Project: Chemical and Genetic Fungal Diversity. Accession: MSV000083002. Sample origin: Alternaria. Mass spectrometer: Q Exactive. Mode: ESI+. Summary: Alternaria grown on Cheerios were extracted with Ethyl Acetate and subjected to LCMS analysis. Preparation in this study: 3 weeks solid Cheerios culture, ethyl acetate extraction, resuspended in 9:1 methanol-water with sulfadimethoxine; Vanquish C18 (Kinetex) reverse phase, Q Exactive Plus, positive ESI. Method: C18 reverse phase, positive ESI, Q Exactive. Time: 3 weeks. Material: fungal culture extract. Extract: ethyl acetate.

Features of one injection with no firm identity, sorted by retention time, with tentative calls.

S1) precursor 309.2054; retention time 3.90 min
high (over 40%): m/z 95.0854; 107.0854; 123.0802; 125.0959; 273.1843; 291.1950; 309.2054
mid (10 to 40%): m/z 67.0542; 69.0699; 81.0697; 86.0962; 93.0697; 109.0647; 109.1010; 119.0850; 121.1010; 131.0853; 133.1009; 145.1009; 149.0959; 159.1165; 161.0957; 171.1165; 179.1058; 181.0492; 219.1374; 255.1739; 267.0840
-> Mass differences fit H2O to 291.1950, 2 H2O to 273.1843, 3 H2O to 255.1739. Small ions: 159.1165 C12H15+, 149.0959 C10H13O+, 145.1009 C11H13+, 133.1009 C10H13+, 131.0853 C10H11+, 125.0959 C8H13O+, 123.0802 C8H11O+, 121.1010 C9H13+, 119.0850 C9H11+, 109.1010 C8H13+, 109.0647 C7H9O+, 107.0854 C8H11+, 95.0854 C7H11+, 93.0697 C7H9+, 86.0962 C5H12N+, 81.0697 C6H9+, 69.0699 C5H9+, 67.0542 C5H7+.

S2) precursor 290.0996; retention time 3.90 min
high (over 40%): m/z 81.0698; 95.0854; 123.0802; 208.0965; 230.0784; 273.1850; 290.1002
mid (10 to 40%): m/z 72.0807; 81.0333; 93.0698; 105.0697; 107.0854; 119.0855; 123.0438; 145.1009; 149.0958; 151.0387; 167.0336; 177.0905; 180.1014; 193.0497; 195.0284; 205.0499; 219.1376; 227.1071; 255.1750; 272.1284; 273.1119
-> Best ion formula, uncertain: C13H17NNaO5+. This scan alone may not settle the call. Confidence 0.83.
Peaks: m/z 72.0807 C4H10N+; m/z 81.0333 C5H5O+; m/z 81.0698 C6H9+; m/z 93.0698 C7H9+; m/z 95.0854 C7H11+; m/z 105.0697 C8H9+; m/z 107.0854 C8H11+; m/z 119.0855 C9H11+; m/z 123.0438 C7H7O2+; m/z 123.0802 C8H11O+; m/z 145.1009 C11H13+; m/z 149.0958 C10H13O+; m/z 151.0387 C8H7O3+; m/z 167.0336 C8H7O4+; m/z 177.0905 C11H13O2+; m/z 180.1014 C10H14NO2+; m/z 193.0497 C10H9O4+ loss of C3H8NNaO; m/z 195.0284 C9H7O5+ loss of C4H10NNa; m/z 205.0499 C11H9O4+ loss of C2H8NNaO; m/z 208.0965 C11H14NO3+ loss of C2H3NaO2; m/z 230.0784 C11H13NNaO3+ loss of C2H4O2; m/z 290.1002 C13H17NNaO5+ precursor

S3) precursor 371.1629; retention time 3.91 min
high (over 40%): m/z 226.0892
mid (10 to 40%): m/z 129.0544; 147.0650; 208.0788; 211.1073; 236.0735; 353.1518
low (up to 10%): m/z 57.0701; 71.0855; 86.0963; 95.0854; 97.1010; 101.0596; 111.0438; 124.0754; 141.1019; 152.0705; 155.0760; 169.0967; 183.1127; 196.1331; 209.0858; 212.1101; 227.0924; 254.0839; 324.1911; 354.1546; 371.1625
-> Candidate ion formulas, none certain: C17H27N2O5S+ (score 0.78, explains 89%). Top candidate: [M+H]+ of C17H26N2O5S. If C17H27N2O5S+: main product ions: 353.1518 C17H25N2O4S+, 254.0839 C12H16NO3S+, 236.0735 C12H14NO2S+, 226.0892 C11H16NO2S+, 211.1073 C10H15N2O3+, 208.0788 C11H14NOS+, 169.0967 C8H13N2O2+, 147.0650 C6H11O4+, 141.1019 C7H13N2O+, 129.0544 C6H9O3+, 111.0438 C6H7O2+, 101.0596 C5H9O2+, 86.0963 C5H12N+, 71.0855 C5H11+. Mass differences fit H2O to 353.1518.

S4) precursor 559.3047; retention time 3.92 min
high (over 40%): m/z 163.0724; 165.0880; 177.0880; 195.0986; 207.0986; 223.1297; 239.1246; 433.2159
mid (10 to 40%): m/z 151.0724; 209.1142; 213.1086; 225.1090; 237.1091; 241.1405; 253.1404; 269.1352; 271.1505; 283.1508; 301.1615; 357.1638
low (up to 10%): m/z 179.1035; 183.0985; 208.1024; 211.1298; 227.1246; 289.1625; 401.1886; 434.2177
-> Unassigned.

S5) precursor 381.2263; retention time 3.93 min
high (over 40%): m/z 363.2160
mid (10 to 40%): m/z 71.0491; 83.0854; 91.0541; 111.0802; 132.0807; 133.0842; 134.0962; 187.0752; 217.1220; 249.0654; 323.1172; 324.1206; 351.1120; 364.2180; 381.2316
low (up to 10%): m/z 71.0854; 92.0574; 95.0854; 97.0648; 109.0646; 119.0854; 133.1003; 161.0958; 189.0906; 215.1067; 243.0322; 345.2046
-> C21H33O6+; most likely C21H32O6 as [M+H]+. No structure assigned. Confidence 0.76.
Peaks: m/z 71.0491 C4H7O+; m/z 71.0854 C5H11+; m/z 83.0854 C6H11+; m/z 91.0541 C7H7+; m/z 95.0854 C7H11+; m/z 97.0648 C6H9O+; m/z 109.0646 C7H9O+; m/z 111.0802 C7H11O+; m/z 119.0854 C9H11+; m/z 133.1003 C10H13+; m/z 161.0958 C11H13O+; m/z 187.0752 C12H11O2+; m/z 189.0906 C12H13O2+; m/z 217.1220 C14H17O2+; m/z 345.2046 C21H29O4+ loss of 2 H2O; m/z 363.2160 C21H31O5+ loss of H2O

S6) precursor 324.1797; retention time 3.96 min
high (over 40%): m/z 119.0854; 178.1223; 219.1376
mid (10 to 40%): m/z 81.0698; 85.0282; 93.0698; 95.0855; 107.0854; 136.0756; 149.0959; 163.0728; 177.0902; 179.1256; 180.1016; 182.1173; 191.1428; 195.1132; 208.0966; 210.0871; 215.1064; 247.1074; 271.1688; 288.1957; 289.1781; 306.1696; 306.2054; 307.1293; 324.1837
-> Best ion formula, uncertain: C17H26NO5+. Another ion of the same compound would help confirm this. Confidence 0.75.
Peaks: m/z 81.0698 C6H9+; m/z 85.0282 C4H5O2+; m/z 93.0698 C7H9+; m/z 95.0855 C7H11+; m/z 107.0854 C8H11+; m/z 119.0854 C9H11+; m/z 136.0756 C8H10NO+; m/z 149.0959 C10H13O+; m/z 177.0902 C11H13O2+; m/z 178.1223 C11H16NO+; m/z 180.1016 C10H14NO2+; m/z 182.1173 C10H16NO2+; m/z 191.1428 C13H19O+; m/z 208.0966 C11H14NO3+; m/z 215.1064 C14H15O2+; m/z 219.1376 C14H19O2+; m/z 306.1696 C17H24NO4+ loss of H2O; m/z 324.1837 C17H26NO5+ precursor

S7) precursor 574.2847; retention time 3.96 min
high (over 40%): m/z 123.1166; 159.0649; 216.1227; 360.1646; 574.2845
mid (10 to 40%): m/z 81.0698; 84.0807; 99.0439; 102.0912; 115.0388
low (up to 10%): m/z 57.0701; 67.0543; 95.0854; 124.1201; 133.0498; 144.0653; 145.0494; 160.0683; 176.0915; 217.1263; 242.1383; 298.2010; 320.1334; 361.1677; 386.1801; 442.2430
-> Best ion formula, uncertain: C27H44NO12+. Confidence 0.78.
Peaks: m/z 81.0698 C6H9+; m/z 84.0807 C5H10N+; m/z 99.0439 C5H7O2+; m/z 102.0912 C5H12NO+; m/z 115.0388 C5H7O3+; m/z 123.1166 C9H15+; m/z 145.0494 C6H9O4+; m/z 159.0649 C7H11O4+; m/z 176.0915 C7H14NO4+; m/z 216.1227 C10H18NO4+; m/z 242.1383 C12H20NO4+; m/z 320.1334 C13H22NO8+; m/z 360.1646 C16H26NO8+; m/z 574.2845 C27H44NO12+ precursor

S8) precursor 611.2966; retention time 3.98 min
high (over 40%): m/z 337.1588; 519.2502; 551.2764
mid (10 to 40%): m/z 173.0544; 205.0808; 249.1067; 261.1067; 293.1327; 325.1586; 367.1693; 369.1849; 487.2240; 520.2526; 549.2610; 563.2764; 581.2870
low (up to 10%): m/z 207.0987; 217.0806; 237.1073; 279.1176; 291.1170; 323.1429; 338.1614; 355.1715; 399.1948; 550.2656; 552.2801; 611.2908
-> Mass differences fit CH2O to 581.2870, C2H4O2 to 551.2764.

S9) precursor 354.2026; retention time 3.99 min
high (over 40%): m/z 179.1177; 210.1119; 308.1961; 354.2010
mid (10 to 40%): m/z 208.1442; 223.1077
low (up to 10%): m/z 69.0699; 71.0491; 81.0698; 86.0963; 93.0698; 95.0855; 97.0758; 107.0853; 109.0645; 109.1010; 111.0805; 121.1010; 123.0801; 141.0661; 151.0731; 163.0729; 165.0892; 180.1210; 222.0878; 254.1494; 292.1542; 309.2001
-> Candidate ion formulas, none certain: C17H28N3O5+ (score 0.39, explains 90%). Mass differences fit C6H10O4 to 208.1442. Small ions: 141.0661 C6H9N2O2+, 121.1010 C9H13+, 107.0853 C8H11+, 97.0758 C5H9N2+, 95.0855 C7H11+, 93.0698 C7H9+, 86.0963 C5H12N+, 81.0698 C6H9+.

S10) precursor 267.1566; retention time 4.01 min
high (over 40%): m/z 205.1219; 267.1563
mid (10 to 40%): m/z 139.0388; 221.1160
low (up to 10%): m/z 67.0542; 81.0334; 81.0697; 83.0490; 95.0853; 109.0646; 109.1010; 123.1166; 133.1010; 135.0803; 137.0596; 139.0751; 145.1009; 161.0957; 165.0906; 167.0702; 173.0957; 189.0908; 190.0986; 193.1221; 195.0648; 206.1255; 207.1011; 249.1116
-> Best ion formula, uncertain: C13H24NaO4+. Another ion of the same compound would help confirm this.

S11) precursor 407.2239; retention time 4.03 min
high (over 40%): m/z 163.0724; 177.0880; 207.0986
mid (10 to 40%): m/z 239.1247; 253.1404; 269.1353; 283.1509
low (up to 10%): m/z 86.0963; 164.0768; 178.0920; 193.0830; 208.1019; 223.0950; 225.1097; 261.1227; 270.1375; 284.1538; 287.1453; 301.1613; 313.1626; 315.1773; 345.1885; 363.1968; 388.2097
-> C15H31N6O7+; most likely C15H30N6O7 as [M+H]+. No structure assigned. Confidence 0.75.
Possible structures for C15H30N6O7 [M+H]+ (probability): 0.49 COCOCN(COC)c1nc(N(CO)COC)nc(N(COC)COC)n1; 0.51 something else
Peaks: m/z 163.0724 C6H7N6+; m/z 177.0880 C7H9N6+; m/z 207.0986 C8H11N6O+; m/z 301.1613 C11H21N6O4+; m/z 345.1885 C13H25N6O5+ loss of C2H6O2

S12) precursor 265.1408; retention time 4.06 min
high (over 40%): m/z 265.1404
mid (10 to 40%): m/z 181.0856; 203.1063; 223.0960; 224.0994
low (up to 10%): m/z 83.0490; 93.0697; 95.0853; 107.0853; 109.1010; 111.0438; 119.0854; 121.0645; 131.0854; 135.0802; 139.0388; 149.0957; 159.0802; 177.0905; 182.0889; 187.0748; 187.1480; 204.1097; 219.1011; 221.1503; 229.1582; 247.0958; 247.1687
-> The ion is C13H22NaO4+. Another ion of the same compound would help confirm this.

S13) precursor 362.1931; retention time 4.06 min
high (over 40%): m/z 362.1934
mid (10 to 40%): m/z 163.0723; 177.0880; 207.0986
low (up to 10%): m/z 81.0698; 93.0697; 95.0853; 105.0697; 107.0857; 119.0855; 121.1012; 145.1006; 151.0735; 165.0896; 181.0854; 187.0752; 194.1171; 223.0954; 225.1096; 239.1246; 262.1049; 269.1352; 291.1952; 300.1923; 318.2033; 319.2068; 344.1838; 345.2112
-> Best ion formula, uncertain: C18H29NNaO5+. Another ion of the same compound would help confirm this. Confidence 0.73.
Peaks: m/z 81.0698 C6H9+; m/z 93.0697 C7H9+; m/z 95.0853 C7H11+; m/z 105.0697 C8H9+; m/z 107.0857 C8H11+; m/z 119.0855 C9H11+; m/z 121.1012 C9H13+; m/z 145.1006 C11H13+; m/z 151.0735 C7H12NaO2+; m/z 163.0723 C8H12NaO2+; m/z 177.0880 C9H14NaO2+; m/z 181.0854 C10H13O3+; m/z 187.0752 C12H11O2+; m/z 194.1171 C11H16NO2+; m/z 207.0986 C10H16NaO3+; m/z 223.0954 C12H15O4+; m/z 225.1096 C10H18NaO4+; m/z 239.1246 C11H20NaO4+; m/z 262.1049 C12H17NNaO4+; m/z 269.1352 C12H22NaO5+ loss of C6H7N; m/z 291.1952 C18H27O3+ loss of H2NNaO2; m/z 300.1923 C17H27NNaO2+ loss of CH2O3; m/z 318.2033 C17H29NNaO3+ loss of CO2; m/z 344.1838 C18H27NNaO4+ loss of H2O; m/z 362.1934 C18H29NNaO5+ precursor

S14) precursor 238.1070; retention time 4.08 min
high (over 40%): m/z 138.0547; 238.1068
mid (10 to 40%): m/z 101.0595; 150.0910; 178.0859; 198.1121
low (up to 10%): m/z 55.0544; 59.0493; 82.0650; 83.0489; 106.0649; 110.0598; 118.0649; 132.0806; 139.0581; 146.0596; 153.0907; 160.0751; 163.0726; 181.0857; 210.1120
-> C12H16NO4+; most likely C12H16NO4 as [M]+. No structure assigned. Confidence 0.79.
Possible structures for C12H16NO4 [M]+ (probability): 0.12 COC(=O)c1ccc[n+](CCCCC(=O)O)c1 (in silico); 0.88 something else
Peaks: m/z 55.0544 C4H7+; m/z 83.0489 C5H7O+; m/z 101.0595 C5H9O2+; m/z 138.0547 C7H8NO2+; m/z 150.0910 C9H12NO+ loss of C3H4O3; m/z 178.0859 C10H12NO2+ loss of C2H4O2; m/z 238.1068 C12H16NO4+ precursor

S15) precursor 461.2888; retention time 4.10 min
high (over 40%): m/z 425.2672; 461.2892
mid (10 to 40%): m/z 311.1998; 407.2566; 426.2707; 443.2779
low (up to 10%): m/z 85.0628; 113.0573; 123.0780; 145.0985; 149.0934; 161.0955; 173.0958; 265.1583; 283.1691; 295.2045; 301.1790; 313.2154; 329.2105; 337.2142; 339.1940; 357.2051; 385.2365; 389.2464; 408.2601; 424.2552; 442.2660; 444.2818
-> C27H41O6+; most likely C27H40O6 as [M+H]+. No structure assigned. Confidence 0.80.
Peaks: m/z 173.0958 C12H13O+; m/z 283.1691 C19H23O2+; m/z 311.1998 C21H27O2+; m/z 329.2105 C21H29O3+; m/z 357.2051 C22H29O4+; m/z 389.2464 C27H33O2+ loss of H8O4; m/z 407.2566 C27H35O3+ loss of 3 H2O; m/z 425.2672 C27H37O4+ loss of 2 H2O; m/z 443.2779 C27H39O5+ loss of H2O; m/z 461.2892 C27H41O6+ precursor
